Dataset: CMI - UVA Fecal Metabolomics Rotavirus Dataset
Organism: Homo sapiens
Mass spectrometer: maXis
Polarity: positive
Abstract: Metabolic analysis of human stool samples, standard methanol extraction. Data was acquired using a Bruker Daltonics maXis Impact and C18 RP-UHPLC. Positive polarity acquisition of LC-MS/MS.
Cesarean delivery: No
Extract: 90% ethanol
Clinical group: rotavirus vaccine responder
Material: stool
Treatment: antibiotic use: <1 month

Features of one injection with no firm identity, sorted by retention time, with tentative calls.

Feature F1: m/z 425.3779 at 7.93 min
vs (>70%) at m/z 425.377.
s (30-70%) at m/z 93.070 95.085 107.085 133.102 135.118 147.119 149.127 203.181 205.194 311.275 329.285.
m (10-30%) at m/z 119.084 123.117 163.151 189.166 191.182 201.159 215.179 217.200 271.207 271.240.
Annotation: Ion formula probably C30H49O+.

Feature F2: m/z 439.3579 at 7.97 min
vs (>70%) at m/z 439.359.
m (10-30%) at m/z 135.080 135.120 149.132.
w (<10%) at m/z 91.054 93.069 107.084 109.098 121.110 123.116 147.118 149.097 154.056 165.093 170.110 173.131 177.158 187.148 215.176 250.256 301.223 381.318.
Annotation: Composition C30H47O2+; not identified further.

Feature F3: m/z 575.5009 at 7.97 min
vs (>70%) at m/z 265.253 [C18H33O+] 297.280 [C19H37O2+].
s (30-70%) at m/z 247.244 575.504 [C35H68NaO4+ precursor].
m (10-30%) at m/z 83.085 [C6H11+] 95.084 97.065 [C6H9O+] 97.101 [C7H13+] 109.101 [C8H13+] 121.100 135.117 [C10H15+] 149.132 [C11H17+] 298.283.
w (<10%) at m/z 81.069 [C6H9+] 93.071 107.086 [C8H11+] 111.079 [C5H12NaO+] 111.117 [C8H15+] 123.117 [C9H15+] 171.139 [C10H19O2+] 181.157 [C10H22NaO+] 266.257.
Annotation: Tentatively methyl 13-hexadecanoyloxyoctadecanoate, CCCCCCCCCCCCCCCC(=O)OC(CCCCC)CCCCCCCCCCCC(=O)OC or a related isomer (C35H68O4, [M+Na]+). Likely class: Fatty Acyls. This ion alone may not settle the call. (p = 0.52)

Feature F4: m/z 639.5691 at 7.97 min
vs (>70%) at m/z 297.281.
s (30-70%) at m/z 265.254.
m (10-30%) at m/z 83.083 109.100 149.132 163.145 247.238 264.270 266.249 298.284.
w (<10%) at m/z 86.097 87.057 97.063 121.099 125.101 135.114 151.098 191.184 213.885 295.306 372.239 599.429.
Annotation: Small ions: 151.098 C7H11N4+, 135.114 C5H15N2O2+. Formula: undetermined. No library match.

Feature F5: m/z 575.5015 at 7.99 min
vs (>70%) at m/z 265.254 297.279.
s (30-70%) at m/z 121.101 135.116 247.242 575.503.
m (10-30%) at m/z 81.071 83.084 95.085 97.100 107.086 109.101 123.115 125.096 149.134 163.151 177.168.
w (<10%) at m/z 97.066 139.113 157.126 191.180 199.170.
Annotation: Small ions: 139.113 C9H15O+, 121.101 C9H13+, 109.101 C8H13+, 107.086 C8H11+. Formula: undetermined. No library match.

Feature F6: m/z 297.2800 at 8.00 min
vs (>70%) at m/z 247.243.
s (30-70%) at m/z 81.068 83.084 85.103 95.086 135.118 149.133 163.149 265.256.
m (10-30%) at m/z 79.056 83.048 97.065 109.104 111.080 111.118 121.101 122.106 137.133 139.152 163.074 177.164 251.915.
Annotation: Ion formula probably C19H37O2+. This scan alone may not settle the call.

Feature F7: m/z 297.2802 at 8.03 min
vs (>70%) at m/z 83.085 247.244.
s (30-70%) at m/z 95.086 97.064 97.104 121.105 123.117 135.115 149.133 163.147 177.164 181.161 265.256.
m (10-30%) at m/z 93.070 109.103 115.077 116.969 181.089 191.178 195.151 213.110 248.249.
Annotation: Ion formula probably C19H37O2+. Possibly formed in the source. Much of the strong signal is not assigned to this ion.

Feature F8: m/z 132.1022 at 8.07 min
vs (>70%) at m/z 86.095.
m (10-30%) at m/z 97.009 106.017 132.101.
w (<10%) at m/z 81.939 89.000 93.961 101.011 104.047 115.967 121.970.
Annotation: Composition C6H14NO2+; not identified further. This scan alone may not settle the call.

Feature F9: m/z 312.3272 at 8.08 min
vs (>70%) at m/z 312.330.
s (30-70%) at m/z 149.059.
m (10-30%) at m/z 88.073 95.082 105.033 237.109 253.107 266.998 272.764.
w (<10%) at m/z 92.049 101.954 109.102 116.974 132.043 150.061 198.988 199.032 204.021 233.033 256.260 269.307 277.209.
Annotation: Small ions: 109.102 C8H13+, 92.049 C6H6N+. Formula: undetermined. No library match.

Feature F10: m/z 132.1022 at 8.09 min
vs (>70%) at m/z 86.096 [C5H12N+ loss of CH2O2].
m (10-30%) at m/z 87.091 97.008.
w (<10%) at m/z 76.936 79.000 88.007 89.004 92.903 92.952 98.007 105.858 110.015 115.966 116.104 118.967 126.959 128.958 132.100.
Annotation: C6H14NO2+; most likely C6H13NO2 as [M+H]+. No structure assigned. Likely class: Carboxylic acids and derivatives. (p = 0.84).
Ranked candidates for C6H13NO2 [M+H]+: Leucine, CC(C)CC(N)C(=O)O: 0.23; Isoleucine, CCC(C)C(N)C(=O)O: 0.04; none of these: 0.73

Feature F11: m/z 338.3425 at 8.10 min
vs (>70%) at m/z 338.342 [C22H44NO+ precursor].
s (30-70%) at m/z 321.316 [C22H41O+ loss of NH3].
m (10-30%) at m/z 81.070 [C6H9+] 83.084 95.085 [C7H11+] 97.101 [C7H13+] 109.102 [C8H13+] 111.117 [C8H15+] 114.091 [C6H12NO+] 121.103 128.107 [C7H14NO+] 303.306 [C22H39+ loss of H2O + NH3].
w (<10%) at m/z 85.099 100.074 135.116 [C10H15+] 142.125 149.134 153.128 [C10H17O+ loss of C12H27N] 156.140 177.165 191.180 198.187.
Annotation: Tentatively the lipid FA 22:1 amide (C22H43NO, [M+H]+). (p = 0.50)

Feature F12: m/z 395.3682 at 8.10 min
vs (>70%) at m/z 395.369 [C29H47+ precursor].
s (30-70%) at m/z 145.101 [C11H13+].
m (10-30%) at m/z 81.070 [C6H9+] 95.086 [C7H11+] 131.085 [C10H11+] 133.101 [C10H13+] 146.104 159.118 [C12H15+].
w (<10%) at m/z 83.083 91.055 [C7H7+] 93.070 [C7H9+] 97.103 105.070 [C8H9+] 107.085 [C8H11+] 111.117 [C8H15+] 117.070 [C9H9+] 128.060 137.131 143.086 [C11H11+] 147.116 161.132 [C12H17+] 199.150.
Annotation: C29H47+; most likely C29H50O2 as [M+H-2H2O]+. No structure assigned. (p = 0.83)

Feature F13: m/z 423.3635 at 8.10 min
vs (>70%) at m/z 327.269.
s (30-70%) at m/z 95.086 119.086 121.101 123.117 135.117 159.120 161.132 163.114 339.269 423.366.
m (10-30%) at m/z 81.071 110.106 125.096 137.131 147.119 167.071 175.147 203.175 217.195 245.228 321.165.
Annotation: Ranked ion formulas (unconfirmed): C30H47O+ (score 0.70, explains 47%). Assuming C30H47O+: assigned ions: 339.269 C24H35O+, 327.269 C23H35O+, 217.195 C16H25+, 161.132 C12H17+, 135.117 C10H15+, 125.096 C8H13O+, 123.117 C9H15+, 121.101 C9H13+, 119.086 C9H11+, 95.086 C7H11+, 81.071 C6H9+. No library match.

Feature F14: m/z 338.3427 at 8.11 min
vs (>70%) at m/z 338.343 [C22H44NO+ precursor].
s (30-70%) at m/z 321.315 [C22H41O+ loss of NH3].
m (10-30%) at m/z 81.070 [C6H9+] 83.086 [C6H11+] 95.085 [C7H11+] 97.101 [C7H13+] 111.117 [C8H15+] 303.307.
w (<10%) at m/z 85.100 [C6H13+] 97.065 [C6H9O+] 100.076 [C5H10NO+] 109.101 [C8H13+] 111.081 [C7H11O+] 114.092 [C6H12NO+] 121.102 [C9H13+] 125.097 [C8H13O+] 128.108 [C7H14NO+] 135.118 142.124 [C8H16NO+ loss of C14H28] 149.133 [C11H17+ loss of C11H27NO] 163.150 322.319.
Annotation: Tentatively the lipid FA 22:1 amide (C22H43NO, [M+H]+). (p = 0.50)

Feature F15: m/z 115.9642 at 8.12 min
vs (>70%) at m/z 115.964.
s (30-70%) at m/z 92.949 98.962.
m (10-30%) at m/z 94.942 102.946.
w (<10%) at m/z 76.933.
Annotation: Likely inorganic or metal-containing ion. (p = 0.65)

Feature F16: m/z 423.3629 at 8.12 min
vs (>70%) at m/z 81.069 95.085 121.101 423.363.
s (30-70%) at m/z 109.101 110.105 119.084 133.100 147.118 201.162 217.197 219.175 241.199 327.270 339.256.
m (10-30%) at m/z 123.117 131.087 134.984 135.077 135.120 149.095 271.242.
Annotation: Ion formula probably C30H47O+.

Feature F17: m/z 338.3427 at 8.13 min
vs (>70%) at m/z 338.343 [C22H44NO+ precursor].
s (30-70%) at m/z 321.317.
m (10-30%) at m/z 83.085 [C6H11+] 97.100 [C7H13+] 111.117 [C8H15+] 114.091 [C6H12NO+] 303.307.
w (<10%) at m/z 81.070 [C6H9+] 85.101 [C6H13+] 95.085 [C7H11+] 97.065 [C6H9O+] 100.076 [C5H10NO+] 109.101 [C8H13+] 121.102 [C9H13+] 128.106 [C7H14NO+] 135.117 [C10H15+] 139.113 [C9H15O+ loss of C13H29N] 142.123 [C8H16NO+ loss of C14H28] 156.137 170.154 [C10H20NO+ loss of C12H24] 240.233 [C15H30NO+ loss of C7H14] 254.251.
Annotation: Composition C22H44NO+; not identified further. Likely class: Fatty Acyls. (p = 1.00)

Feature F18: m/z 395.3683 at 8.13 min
vs (>70%) at m/z 395.369 [C29H47+ precursor].
s (30-70%) at m/z 81.070 [C6H9+] 145.101 [C11H13+] 159.117 [C12H15+].
m (10-30%) at m/z 93.070 [C7H9+] 95.085 [C7H11+] 105.070 [C8H9+] 109.101 [C8H13+] 117.070 [C9H9+] 133.101 [C10H13+] 147.118 [C11H15+].
w (<10%) at m/z 91.054 [C7H7+] 97.102 [C7H13+] 111.117 [C8H15+] 123.117 [C9H15+] 131.088 146.102 157.103 161.133 [C12H17+] 173.134 213.163 255.210.
Annotation: Ion formula probably C29H47+. Likely class: Steroids and steroid derivatives. (p = 0.88).
Ranked candidates: Ikshusterol, CCC(CCC(C)C1CCC2C3C(O)C=C4CC(O)CCC4(C)C3CCC12C)C(C)C as [M+H-2H2O]+: 0.19; Stigmast-4-ene-3,6-diol, CCC(CCC(C)C1CCC2C3CC(O)C4=CC(O)CCC4(C)C3CCC12C)C(C)C as [M+H-2H2O]+: 0.04; CCC(CCC(C)C1CCC2C3C=CC4=CC=CCC4(C)C3CCC12C)C(C)C as [M+H]+: 0.04; none of these: 0.73

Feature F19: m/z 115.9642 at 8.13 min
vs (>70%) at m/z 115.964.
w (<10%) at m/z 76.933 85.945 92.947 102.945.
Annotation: Likely inorganic or metal-containing ion. (p = 0.65)

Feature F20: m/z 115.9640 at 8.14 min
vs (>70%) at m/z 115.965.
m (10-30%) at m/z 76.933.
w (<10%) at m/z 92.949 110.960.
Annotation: Likely inorganic or metal-containing ion. This scan alone may not settle the call. (p = 0.78)

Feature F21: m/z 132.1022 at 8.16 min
vs (>70%) at m/z 86.096 [C5H12N+ loss of CH2O2].
m (10-30%) at m/z 115.967 132.104.
w (<10%) at m/z 98.010 110.958 114.979 125.955.
Annotation: Tentatively Leucine, CC(C)CC(N)C(=O)O or a related isomer (C6H13NO2, [M+H]+). Likely class: Carboxylic acids and derivatives. (p = 0.52).
Ranked candidates for C6H13NO2 [M+H]+: Leucine, CC(C)CC(N)C(=O)O: 0.52; Isoleucine, CCC(C)C(N)C(=O)O: 0.07; none of these: 0.41

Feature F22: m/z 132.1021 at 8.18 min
vs (>70%) at m/z 86.096 [C5H12N+ loss of CH2O2].
s (30-70%) at m/z 115.965 132.102 [C6H14NO2+ precursor].
m (10-30%) at m/z 87.101 97.009 118.023.
w (<10%) at m/z 86.072 118.974 120.026.
Annotation: Tentatively Leucine, CC(C)CC(N)C(=O)O or a related isomer (C6H13NO2, [M+H]+). (p = 0.51).
Ranked candidates for C6H13NO2 [M+H]+: Leucine, CC(C)CC(N)C(=O)O: 0.51; Isoleucine, CCC(C)C(N)C(=O)O: 0.07; none of these: 0.42
